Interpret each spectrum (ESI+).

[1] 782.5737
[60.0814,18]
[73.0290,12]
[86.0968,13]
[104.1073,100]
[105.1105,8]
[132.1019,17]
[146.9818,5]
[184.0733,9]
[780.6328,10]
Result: By mass alone: 132.1019 C6H14NO2+, 104.1073 C5H14NO+, 86.0968 C5H12N+, 73.0290 C3H5O2+, 60.0814 C3H10N+. Retention time: 3.8 min.

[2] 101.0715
[55.0549,12]
[57.0706,7]
[58.0658,11] (C3H8N+ loss of HNCO)
[59.0611,100] (C2H7N2+ loss of C2H2O)
[60.0450,16] (C2H6NO+ loss of C2H3N)
[72.0814,5]
[74.0606,14] (C3H8NO+ loss of HCN)
[74.0969,12]
[83.0860,6]
[99.0918,5]
[101.0712,5] (C4H9N2O+ precursor)
Result: C4H9N2O+; most likely C4H8N2O as [M+H]+. No structure assigned. Class: Carboxylic acids and derivatives. Estimated probability 0.89. Retention time: 3.3 min.
Possible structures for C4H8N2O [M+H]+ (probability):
  CC(=O)N(C)C=N (in silico), p=20%
  not listed, p=80%

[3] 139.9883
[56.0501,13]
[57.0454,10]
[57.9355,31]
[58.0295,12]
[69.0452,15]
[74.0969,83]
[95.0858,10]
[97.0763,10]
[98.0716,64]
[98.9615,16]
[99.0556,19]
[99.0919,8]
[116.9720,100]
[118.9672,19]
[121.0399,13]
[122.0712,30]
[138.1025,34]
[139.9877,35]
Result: Reads as inorganic or metal-containing ion. This scan alone may not settle the call. Estimated probability 0.78. Retention time: 3.5 min.

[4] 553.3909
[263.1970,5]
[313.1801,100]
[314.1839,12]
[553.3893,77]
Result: C30H58NaO5S+; most likely C30H58O5S as [M+Na]+. No structure assigned. Retention time: 3.9 min.

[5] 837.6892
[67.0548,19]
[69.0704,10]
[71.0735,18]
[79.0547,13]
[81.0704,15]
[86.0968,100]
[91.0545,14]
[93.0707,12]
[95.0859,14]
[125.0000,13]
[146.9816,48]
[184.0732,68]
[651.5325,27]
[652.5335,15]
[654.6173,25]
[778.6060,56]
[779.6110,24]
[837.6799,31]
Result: By mass alone: 95.0859 C7H11+, 93.0707 C7H9+, 91.0545 C7H7+, 86.0968 C5H12N+, 81.0704 C6H9+, 79.0547 C6H7+, 69.0704 C5H9+, 67.0548 C5H7+. Retention time: 3.8 min.

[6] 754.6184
[57.0706,5] (C4H9+)
[60.0814,16] (C3H10N+)
[73.0290,12] (C3H5O2+)
[86.0968,10] (C5H12N+)
[104.1073,100] (C5H14NO+)
[105.1104,4]
[132.1018,17] (C6H14NO2+)
[754.6165,14] (C44H84NO8+ precursor)
Result: Best ion formula, uncertain: C44H84NO8+. Retention time: 3.6 min.

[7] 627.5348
[55.0549,26] (C4H7+)
[57.0706,76] (C4H9+)
[67.0548,74] (C5H7+)
[69.0705,26] (C5H9+)
[71.0861,53] (C5H11+)
[79.0547,45] (C6H7+)
[81.0703,65] (C6H9+)
[83.0859,21] (C6H11+)
[85.1016,25] (C6H13+)
[91.0546,83] (C7H7+)
[93.0702,39] (C7H9+)
[95.0858,71] (C7H11+)
[105.0701,44] (C8H9+)
[109.1013,27] (C8H13+)
[119.0856,30] (C9H11+)
[341.3042,100]
[342.3078,19]
[627.5338,63] (C41H71O4+ precursor)
Result: Best ion formula, uncertain: C41H71O4+. Estimated probability 0.51. Retention time: 3.5 min.

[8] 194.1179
[51.9407,10]
[58.0658,26] (C3H8N+)
[68.9433,20]
[83.9301,12]
[95.0497,12] (C6H7O+ loss of C5H9NO)
[102.9484,11]
[107.0494,20] (C7H7O+ loss of C4H9NO)
[113.9640,12]
[125.9642,24]
[131.9511,15]
[135.0440,100] (C8H7O2+ loss of C3H9N)
[136.0473,11]
[138.0659,9]
[140.9511,9]
[167.0696,9]
[172.9770,11]
[178.9903,10]
[194.1172,98] (C11H16NO2+ precursor)
Result: C11H16NO2+; most likely C11H15NO2 as [M+H]+. No structure assigned. Estimated probability 0.82. Retention time: 3.4 min.

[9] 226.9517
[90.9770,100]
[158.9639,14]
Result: Likely salt cluster ion: C3HO4F3Na3+. Estimated probability 0.97. Retention time: 3.8 min.

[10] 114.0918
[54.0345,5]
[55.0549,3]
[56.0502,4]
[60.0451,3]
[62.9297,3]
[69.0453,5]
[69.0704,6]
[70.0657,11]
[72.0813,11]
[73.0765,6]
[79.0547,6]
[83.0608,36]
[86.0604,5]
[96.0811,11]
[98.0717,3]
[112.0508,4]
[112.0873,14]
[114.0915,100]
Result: C6H12NO+; most likely C6H11NO as [M+H]+. No structure assigned. Retention time: 3.9 min.

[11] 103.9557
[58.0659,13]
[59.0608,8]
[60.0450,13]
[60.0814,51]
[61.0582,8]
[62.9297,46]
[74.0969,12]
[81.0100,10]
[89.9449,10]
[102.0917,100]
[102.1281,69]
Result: No confident match or formula. Retention time: 3.7 min.

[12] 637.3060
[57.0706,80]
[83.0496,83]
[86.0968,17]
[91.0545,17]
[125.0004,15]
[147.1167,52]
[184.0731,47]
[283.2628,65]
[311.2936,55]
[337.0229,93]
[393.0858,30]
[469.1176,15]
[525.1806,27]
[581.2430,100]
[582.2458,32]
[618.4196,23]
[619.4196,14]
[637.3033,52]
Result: Neutral losses: C4H8 to 581.2430. By mass alone: 147.1167 C11H15+, 91.0545 C7H7+, 86.0968 C5H12N+, 83.0496 C5H7O+, 57.0706 C4H9+. Retention time: 3.3 min.

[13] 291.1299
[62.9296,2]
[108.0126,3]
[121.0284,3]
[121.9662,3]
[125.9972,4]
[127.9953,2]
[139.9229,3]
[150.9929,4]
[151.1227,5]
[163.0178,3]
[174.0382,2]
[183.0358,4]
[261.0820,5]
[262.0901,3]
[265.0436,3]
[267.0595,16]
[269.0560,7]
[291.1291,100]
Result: Composition C20H20P+; not identified further. Retention time: 3.9 min.

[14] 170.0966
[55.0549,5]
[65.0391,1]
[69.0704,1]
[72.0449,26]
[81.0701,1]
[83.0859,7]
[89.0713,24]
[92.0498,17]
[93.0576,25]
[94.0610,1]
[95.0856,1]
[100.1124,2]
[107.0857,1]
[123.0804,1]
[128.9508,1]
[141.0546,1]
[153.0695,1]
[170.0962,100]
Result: Composition C12H12N+; not identified further. Retention time: 3.5 min.

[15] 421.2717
[55.0549,8] (C4H7+)
[57.0706,32] (C4H9+)
[67.0548,15] (C5H7+)
[69.0704,11] (C5H9+)
[71.0861,25] (C5H11+)
[81.0704,18] (C6H9+)
[83.0859,10] (C6H11+)
[85.1015,14] (C6H13+)
[86.0969,7]
[95.0859,22] (C7H11+)
[97.1015,9] (C7H13+)
[98.9845,54] (H4O4P+)
[109.1016,11] (C8H13+)
[111.1171,6] (C8H15+)
[155.0102,100] (C3H8O5P+)
[184.0730,8]
[267.2668,6]
Result: Best ion formula, uncertain: C21H42O6P+. Estimated probability 0.74. Retention time: 3.3 min.
Possible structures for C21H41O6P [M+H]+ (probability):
  CPA(18:0/0:0), CCCCCCCCCCCCCCCCCC(=O)OCC1COP(=O)(O)O1, p=41%
  not listed, p=59%

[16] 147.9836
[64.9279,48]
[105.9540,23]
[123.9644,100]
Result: Reads as inorganic or metal-containing ion. Estimated probability 0.80. Retention time: 3.8 min.

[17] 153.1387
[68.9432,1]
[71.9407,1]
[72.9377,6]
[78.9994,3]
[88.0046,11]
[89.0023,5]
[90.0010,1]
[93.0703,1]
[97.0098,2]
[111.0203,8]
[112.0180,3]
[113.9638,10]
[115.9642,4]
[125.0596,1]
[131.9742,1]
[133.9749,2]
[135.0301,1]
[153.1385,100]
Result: Composition C9H17N2+; not identified further. This ion alone may not settle the call. Retention time: 3.3 min.

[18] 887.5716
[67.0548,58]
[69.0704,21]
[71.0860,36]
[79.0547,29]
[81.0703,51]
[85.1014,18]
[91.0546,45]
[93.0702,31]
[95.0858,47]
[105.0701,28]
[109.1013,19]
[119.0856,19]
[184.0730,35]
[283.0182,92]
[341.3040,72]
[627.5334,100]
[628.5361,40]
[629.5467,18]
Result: By mass alone: 119.0856 C9H11+, 109.1013 C8H13+, 105.0701 C8H9+, 95.0858 C7H11+, 93.0702 C7H9+, 91.0546 C7H7+, 85.1014 C6H13+, 81.0703 C6H9+, 79.0547 C6H7+, 71.0860 C5H11+, 69.0704 C5H9+, 67.0548 C5H7+. Retention time: 3.6 min.

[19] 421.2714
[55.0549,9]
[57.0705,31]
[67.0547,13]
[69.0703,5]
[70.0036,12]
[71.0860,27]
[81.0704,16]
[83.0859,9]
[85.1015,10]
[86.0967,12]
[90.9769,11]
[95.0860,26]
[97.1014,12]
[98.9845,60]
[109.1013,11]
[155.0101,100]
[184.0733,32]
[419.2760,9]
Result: By mass alone: 109.1013 C8H13+, 97.1014 C7H13+, 95.0860 C7H11+, 86.0967 C5H12N+, 85.1015 C6H13+, 83.0859 C6H11+, 81.0704 C6H9+, 71.0860 C5H11+, 69.0703 C5H9+, 67.0547 C5H7+, 57.0705 C4H9+, 55.0549 C4H7+. Retention time: 3.6 min.

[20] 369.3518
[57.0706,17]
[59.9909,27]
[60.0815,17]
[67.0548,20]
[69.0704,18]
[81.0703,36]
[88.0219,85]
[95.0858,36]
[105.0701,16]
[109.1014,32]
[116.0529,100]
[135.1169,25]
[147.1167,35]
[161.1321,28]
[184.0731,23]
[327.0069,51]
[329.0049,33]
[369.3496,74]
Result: By mass alone: 161.1321 C12H17+, 147.1167 C11H15+, 135.1169 C10H15+, 109.1014 C8H13+, 105.0701 C8H9+, 95.0858 C7H11+, 81.0703 C6H9+, 69.0704 C5H9+, 67.0548 C5H7+, 60.0815 C3H10N+, 57.0706 C4H9+. Retention time: 3.6 min.

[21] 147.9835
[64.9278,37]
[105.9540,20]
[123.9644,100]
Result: Reads as inorganic or metal-containing ion. Estimated probability 0.80. Retention time: 3.4 min.

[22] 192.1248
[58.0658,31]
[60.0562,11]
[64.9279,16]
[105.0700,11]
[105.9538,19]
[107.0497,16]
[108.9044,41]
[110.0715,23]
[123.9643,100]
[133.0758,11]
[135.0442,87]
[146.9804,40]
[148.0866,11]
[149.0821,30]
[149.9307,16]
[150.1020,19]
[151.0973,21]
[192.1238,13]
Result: Best ion formula, uncertain: C9H14N5+. This ion alone may not settle the call. Much of the strong signal is not assigned to this ion. Retention time: 3.8 min.

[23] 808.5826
[57.0705,7] (C4H9+)
[60.0814,7] (C3H10N+)
[67.0548,12] (C5H7+)
[71.0734,8]
[71.0861,5] (C5H11+)
[81.0703,10] (C6H9+)
[86.0968,63] (C5H12N+)
[95.0859,8] (C7H11+)
[98.9845,4]
[104.1072,5] (C5H14NO+)
[124.9998,19]
[146.9817,35] (C2H5NaO4P+)
[184.0732,100]
[264.2681,9] (C18H34N+)
[625.5147,13]
[626.5106,5]
[749.5059,8]
[808.5842,7] (C44H84NNaO8P+ precursor)
Result: Best ion formula, uncertain: C44H84NNaO8P+. Estimated probability 0.52. Retention time: 3.4 min.

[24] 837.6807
[67.0548,19] (C5H7+)
[71.0735,19]
[79.0548,14] (C6H7+)
[81.0704,15] (C6H9+)
[86.0968,100] (C5H12N+)
[91.0546,18] (C7H7+)
[93.0704,9] (C7H9+)
[95.0859,13] (C7H11+)
[124.9998,18]
[146.9815,37] (C2H5NaO4P+)
[184.0731,93]
[651.5332,30]
[652.5353,14]
[653.5414,10] (C38H74N2O4P+)
[654.6213,16] (C44H80NO2+)
[778.6058,37]
[779.6107,15]
[837.6796,21] (C47H95N2NaO6P+ precursor)
Result: Best ion formula, uncertain: C47H95N2NaO6P+. This scan alone may not settle the call. Estimated probability 0.77. Retention time: 3.6 min.

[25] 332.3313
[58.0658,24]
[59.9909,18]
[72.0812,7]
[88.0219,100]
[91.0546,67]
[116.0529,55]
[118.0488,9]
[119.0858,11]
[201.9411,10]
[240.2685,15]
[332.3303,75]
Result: Composition C23H42N+; not identified further. Retention time: 3.4 min.

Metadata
Mass spectrometer: Q Exactive Plus
Method: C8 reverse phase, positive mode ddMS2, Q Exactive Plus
Run type: blank
Data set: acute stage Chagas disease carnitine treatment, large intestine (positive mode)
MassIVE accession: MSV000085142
